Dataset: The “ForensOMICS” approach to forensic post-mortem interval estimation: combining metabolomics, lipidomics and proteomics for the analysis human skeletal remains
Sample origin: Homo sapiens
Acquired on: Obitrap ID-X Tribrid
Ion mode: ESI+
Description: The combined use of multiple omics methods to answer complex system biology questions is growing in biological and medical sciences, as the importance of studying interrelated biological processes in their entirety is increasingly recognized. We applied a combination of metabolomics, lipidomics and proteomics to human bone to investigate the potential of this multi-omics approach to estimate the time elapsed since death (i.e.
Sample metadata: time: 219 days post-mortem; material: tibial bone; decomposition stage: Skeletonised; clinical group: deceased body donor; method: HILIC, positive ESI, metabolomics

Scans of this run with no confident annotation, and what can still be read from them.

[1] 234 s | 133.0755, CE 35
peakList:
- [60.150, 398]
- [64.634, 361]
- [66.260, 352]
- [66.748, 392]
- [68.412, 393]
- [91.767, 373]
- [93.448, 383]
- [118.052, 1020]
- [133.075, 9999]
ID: Ion formula C8H9N2+; adduct and structure open. A better scan would help confirm this.

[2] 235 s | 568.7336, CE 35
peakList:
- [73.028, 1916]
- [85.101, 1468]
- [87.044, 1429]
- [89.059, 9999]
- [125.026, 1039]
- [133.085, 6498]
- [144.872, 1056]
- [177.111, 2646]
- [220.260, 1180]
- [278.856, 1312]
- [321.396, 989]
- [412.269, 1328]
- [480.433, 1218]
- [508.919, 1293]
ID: Formula: undetermined. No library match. The spectrum may be mixed.

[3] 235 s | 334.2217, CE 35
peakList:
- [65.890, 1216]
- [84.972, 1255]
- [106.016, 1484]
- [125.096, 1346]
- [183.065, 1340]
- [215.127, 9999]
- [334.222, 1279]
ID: Formula candidates: C16H32NO6+ 0.46. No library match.

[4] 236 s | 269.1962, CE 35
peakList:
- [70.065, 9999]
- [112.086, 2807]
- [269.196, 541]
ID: Tentative composition C13H25N4O2+. A better scan would help confirm this. (p = 0.69).
Peak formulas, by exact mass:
  70.065 C4H8N+
  112.086 C5H10N3+
  269.196 C13H25N4O2+ (precursor)

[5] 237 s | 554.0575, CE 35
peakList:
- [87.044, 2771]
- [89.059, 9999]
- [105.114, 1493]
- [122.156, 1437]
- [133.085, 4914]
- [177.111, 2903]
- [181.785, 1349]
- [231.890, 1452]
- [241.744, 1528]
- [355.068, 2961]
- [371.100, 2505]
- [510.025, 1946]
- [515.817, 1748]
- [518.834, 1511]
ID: Formula: undetermined. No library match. The spectrum may be mixed.

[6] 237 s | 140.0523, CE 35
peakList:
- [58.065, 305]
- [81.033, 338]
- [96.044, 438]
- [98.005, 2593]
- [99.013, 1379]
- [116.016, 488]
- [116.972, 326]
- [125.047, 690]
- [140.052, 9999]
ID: Tentative composition C7H10NS+. (p = 0.70).
Peak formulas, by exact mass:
  58.065 C3H8N+ (loss of C4H2S)
  98.005 C4H4NS+ (loss of C3H6)
  140.052 C7H10NS+ (precursor)

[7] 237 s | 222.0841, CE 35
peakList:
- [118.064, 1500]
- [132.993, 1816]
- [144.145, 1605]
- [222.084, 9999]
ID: Ion formula C8H13N3NaO3+; adduct and structure open. This ion alone may not settle the call.

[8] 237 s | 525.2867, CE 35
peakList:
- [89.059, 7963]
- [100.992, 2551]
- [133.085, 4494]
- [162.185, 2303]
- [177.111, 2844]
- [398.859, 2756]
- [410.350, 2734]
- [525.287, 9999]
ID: Likely undecaethylene glycol, OCCOCCOCCOCCOCCOCCOCCOCCOCCOCCOCCO (C22H46O12, [M+Na]+). Class: Organooxygen compounds. (p = 0.85).
Peak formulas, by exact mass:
  89.059 C4H9O2+ (*CCOCCO)
  133.085 C6H13O3+ (*CCOCCOCCO)
  177.111 C8H17O4+ (*CCOCCOCCOCCO)
  525.287 C22H46NaO12+ (precursor)
Ranked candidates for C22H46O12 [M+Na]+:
  undecaethylene glycol, OCCOCCOCCOCCOCCOCCOCCOCCOCCOCCOCCO: 85%
  not listed: 15%

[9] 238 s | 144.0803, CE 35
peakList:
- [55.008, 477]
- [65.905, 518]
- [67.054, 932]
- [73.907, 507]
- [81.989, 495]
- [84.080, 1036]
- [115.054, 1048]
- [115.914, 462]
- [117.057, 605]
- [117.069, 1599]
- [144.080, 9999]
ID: Tentative composition C10H10N+. (p = 0.84).
Peak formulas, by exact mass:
  67.054 C5H7+ (loss of C5H3N)
  115.054 C9H7+ (loss of CH3N)
  117.057 C8H7N+•
  117.069 C9H9+ (loss of HCN)
  144.080 C10H10N+ (precursor)

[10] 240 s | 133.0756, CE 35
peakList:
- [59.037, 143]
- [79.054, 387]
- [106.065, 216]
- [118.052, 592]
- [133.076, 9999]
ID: Tentatively 5-Methylbenzimidazole, Cc1ccc2nc[nH]c2c1 (C8H8N2, [M+H]+). (p = 0.57).
Peak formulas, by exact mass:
  79.054 C6H7+ (loss of C2H2N2)
  106.065 C7H8N+ (loss of HCN)
  118.052 C7H6N2+•
  133.076 C8H9N2+ (precursor)
Ranked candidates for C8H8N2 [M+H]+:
  5-Methylbenzimidazole, Cc1ccc2nc[nH]c2c1: 57%
  4-methyl-1H-benzimidazole, Cc1cccc2[nH]cnc12: 13%
  not listed: 30%

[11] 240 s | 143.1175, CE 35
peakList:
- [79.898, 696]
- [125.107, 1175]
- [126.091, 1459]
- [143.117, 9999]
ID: Ion C7H15N2O+, likely [M+H]+ of C7H14N2O; structure open. (p = 0.78).
Peak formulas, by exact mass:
  125.107 C7H13N2+ (loss of H2O)
  126.091 C7H12NO+ (loss of NH3)
  143.117 C7H15N2O+ (precursor)

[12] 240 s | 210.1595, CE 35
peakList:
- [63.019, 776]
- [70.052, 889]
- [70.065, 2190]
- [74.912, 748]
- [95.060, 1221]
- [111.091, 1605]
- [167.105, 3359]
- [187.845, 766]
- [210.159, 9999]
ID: Tentatively ethirimol, CCCCc1c(C)[nH]c(NCC)nc1=O (C11H19N3O, [M+H]+). (p = 0.61).
Peak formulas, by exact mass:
  70.065 C4H8N+
  95.060 C5H7N2+
  111.091 C6H11N2+ (loss of C5H9NO)
  167.105 C8H13N3O+•
  210.159 C11H20N3O+ (precursor)
Ranked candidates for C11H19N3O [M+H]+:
  ethirimol, CCCCc1c(C)[nH]c(NCC)nc1=O: 61%
  not listed: 39%

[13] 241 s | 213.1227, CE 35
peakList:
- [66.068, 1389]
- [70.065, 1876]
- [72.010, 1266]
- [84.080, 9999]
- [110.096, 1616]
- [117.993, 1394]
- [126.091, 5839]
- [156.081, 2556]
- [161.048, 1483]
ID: Ion C10H17N2O3+, likely [M+H]+ of C10H16N2O3; structure open. Class: Carboxylic acids and derivatives. (p = 0.70).
Peak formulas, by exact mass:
  70.065 C4H8N+
  84.080 C5H10N+
  110.096 C7H12N+
  126.091 C7H12NO+ (loss of C3H5NO2)
Ranked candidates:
  Pro-Pro, O=C(O)C1CCCN1C(=O)C1CCCN1 as [M+H]+: 12%
  N,N'-Diacetyl-lysine, CC(=O)NCCCCC(NC(C)=O)C(=O)O as [M+H-H2O]+: 3%
  not listed: 85%

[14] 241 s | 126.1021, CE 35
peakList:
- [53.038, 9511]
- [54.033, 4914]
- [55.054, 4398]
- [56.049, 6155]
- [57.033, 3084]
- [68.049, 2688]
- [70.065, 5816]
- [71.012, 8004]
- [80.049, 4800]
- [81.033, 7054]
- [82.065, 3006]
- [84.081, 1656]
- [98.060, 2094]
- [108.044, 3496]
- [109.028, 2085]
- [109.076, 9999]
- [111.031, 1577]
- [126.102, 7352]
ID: Ion C6H12N3+, likely [M+H]+ of C6H11N3; structure open. (p = 0.85) The spectrum may be mixed.
Peak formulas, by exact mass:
  53.038 C4H5+ (loss of C2H7N3)
  54.033 C3H4N+ (loss of C3H8N2)
  55.054 C4H7+ (loss of C2H5N3)
  56.049 C3H6N+ (loss of C3H6N2)
  68.049 C4H6N+ (loss of C2H6N2)
  70.065 C4H8N+ (loss of C2H4N2)
  80.049 C5H6N+ (loss of CH6N2)
  82.065 C5H8N+ (loss of CH4N2)
  84.081 C5H10N+ (loss of CH2N2)
  109.076 C6H9N2+ (loss of NH3)
  126.102 C6H12N3+ (precursor)

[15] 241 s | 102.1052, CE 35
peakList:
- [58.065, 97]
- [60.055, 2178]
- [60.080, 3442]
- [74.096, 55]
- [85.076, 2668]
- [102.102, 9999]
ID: Formula: undetermined. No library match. The spectrum may be mixed.

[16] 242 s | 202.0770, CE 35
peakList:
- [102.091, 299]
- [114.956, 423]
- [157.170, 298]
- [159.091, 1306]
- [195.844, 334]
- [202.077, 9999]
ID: Formula: undetermined. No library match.

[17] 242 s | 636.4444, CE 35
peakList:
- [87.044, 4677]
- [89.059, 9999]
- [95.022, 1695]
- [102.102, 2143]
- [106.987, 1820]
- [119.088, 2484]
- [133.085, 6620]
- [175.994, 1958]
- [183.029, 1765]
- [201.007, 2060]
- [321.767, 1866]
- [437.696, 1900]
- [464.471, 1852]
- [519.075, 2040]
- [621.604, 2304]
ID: Formula: undetermined. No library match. The spectrum may be mixed.

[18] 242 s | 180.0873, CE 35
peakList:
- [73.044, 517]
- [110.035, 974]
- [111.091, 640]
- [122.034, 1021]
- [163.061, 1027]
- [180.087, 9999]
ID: Ion C7H10N5O+, likely [M+H]+ of C7H9N5O; structure open. (p = 0.87).
Peak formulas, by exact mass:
  110.035 C4H4N3O+ (loss of C3H6N2)
  122.034 C5H4N3O+ (loss of C2H6N2)
  163.061 C7H7N4O+ (loss of NH3)
  180.087 C7H10N5O+ (precursor)
Ranked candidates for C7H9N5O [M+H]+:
  CN(C)c1nc2nc[nH]c2c(=O)[nH]1: 40%
  7-deaza-7-aminomethyl-guanine, NCc1c[nH]c2[nH]c(N)nc(=O)c12: 31%
  not listed: 29%

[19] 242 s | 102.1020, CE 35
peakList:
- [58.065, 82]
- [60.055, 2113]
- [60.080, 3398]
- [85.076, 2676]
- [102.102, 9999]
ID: Tentatively 2-propylguanidine, CCCN=C(N)N (C4H11N3, [M+H]+). Class: Organonitrogen compounds. (p = 0.53).
Peak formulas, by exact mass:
  60.080 C3H10N+ (loss of CH2N2)
  85.076 C4H9N2+ (loss of NH3)
  102.102 C4H12N3+ (precursor)
Ranked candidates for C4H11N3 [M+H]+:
  2-propylguanidine, CCCN=C(N)N: 53%
  not listed: 47%

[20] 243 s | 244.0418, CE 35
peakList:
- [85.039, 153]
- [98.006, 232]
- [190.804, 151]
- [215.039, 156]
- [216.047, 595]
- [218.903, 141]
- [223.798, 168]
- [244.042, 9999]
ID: Tentative composition C13H10NO2S+. (p = 0.50).
Peak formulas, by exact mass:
  98.006 C4H4NS+
  215.039 C12H9NOS+•
  216.047 C12H10NOS+ (loss of CO)
  244.042 C13H10NO2S+ (precursor)

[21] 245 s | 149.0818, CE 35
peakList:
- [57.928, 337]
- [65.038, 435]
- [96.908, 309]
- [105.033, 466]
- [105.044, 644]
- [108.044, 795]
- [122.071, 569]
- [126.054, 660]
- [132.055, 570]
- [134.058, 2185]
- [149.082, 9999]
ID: Ion C7H9N4+, likely [M+H]+ of C7H8N4; structure open. (p = 0.85).
Peak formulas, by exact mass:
  65.038 C5H5+ (loss of C2H4N4)
  105.044 C6H5N2+ (loss of CH4N2)
  122.071 C6H8N3+ (loss of HCN)
  132.055 C7H6N3+ (loss of NH3)
  134.058 C6H6N4+•
  149.082 C7H9N4+ (precursor)

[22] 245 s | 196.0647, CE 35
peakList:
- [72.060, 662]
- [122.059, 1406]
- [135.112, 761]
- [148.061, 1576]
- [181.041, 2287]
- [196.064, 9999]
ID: Ion C7H10N5S+, likely [M+H]+ of C7H9N5S; structure open. (p = 0.82).
Peak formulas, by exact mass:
  122.059 C5H6N4+•
  148.061 C6H6N5+ (loss of CH4S)
  181.041 C6H7N5S+•
  196.064 C7H10N5S+ (precursor)
Ranked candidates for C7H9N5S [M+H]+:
  9-methyl-8-methylsulfanylpurin-6-amine, CSc1nc2c(N)ncnc2n1C: 15%
  1-methyl-2-(methylamino)-7H-purine-6-thione, CNc1nc2nc[nH]c2c(=S)n1C: 4%
  not listed: 81%

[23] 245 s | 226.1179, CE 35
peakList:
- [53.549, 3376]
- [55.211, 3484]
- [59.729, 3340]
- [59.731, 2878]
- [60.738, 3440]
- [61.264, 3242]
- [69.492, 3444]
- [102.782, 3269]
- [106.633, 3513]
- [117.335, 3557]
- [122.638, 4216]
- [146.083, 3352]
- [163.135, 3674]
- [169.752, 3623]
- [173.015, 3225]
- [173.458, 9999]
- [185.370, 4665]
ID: Ion formula C10H16N3O3+; adduct and structure open. A better scan would help confirm this. Some main peaks are unassigned, so the spectrum may be mixed.

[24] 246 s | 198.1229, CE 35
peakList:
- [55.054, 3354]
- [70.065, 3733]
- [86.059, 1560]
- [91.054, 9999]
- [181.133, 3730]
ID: Tentative composition C9H16N3O2+. (p = 0.77) The spectrum may be mixed.
Peak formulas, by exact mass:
  55.054 C4H7+
  70.065 C4H8N+
  86.059 C4H8NO+
  91.054 C7H7+

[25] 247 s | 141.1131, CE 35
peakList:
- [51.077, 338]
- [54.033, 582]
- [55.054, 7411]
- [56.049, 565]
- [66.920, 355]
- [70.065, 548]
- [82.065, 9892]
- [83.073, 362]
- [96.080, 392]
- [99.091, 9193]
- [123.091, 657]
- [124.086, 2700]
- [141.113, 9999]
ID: Tentatively 2-(4-cyanobutyl)guanidine, N#CCCCCN=C(N)N (C6H12N4, [M+H]+). (p = 0.67).
Peak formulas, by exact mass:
  54.033 C3H4N+ (loss of C3H9N3)
  55.054 C4H7+ (loss of C2H6N4)
  56.049 C3H6N+ (loss of C3H7N3)
  70.065 C4H8N+ (loss of C2H5N3)
  82.065 C5H8N+ (loss of CH5N3)
  99.091 C5H11N2+ (loss of CH2N2)
  124.086 C6H10N3+ (loss of NH3)
  141.113 C6H13N4+ (precursor)
Ranked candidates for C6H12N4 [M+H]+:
  2-(4-cyanobutyl)guanidine, N#CCCCCN=C(N)N: 67%
  not listed: 33%
